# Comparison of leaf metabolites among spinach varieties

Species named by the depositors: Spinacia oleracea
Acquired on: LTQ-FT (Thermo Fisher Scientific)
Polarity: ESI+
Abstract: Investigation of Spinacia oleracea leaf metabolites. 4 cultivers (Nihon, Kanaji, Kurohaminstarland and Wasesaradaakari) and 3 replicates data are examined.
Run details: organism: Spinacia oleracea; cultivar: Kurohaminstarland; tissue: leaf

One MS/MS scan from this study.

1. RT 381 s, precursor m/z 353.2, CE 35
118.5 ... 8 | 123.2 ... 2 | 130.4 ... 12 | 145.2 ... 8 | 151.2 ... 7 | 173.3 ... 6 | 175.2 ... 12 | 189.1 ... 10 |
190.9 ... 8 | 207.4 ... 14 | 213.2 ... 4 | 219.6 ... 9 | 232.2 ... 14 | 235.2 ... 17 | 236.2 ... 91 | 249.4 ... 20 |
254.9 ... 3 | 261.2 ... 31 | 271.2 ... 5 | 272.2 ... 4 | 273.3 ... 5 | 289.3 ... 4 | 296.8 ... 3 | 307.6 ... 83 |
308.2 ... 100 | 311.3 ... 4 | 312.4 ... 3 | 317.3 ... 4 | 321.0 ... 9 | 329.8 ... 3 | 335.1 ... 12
Tentative composition C24H33O2+. This spectrum alone may not be enough to confirm it.
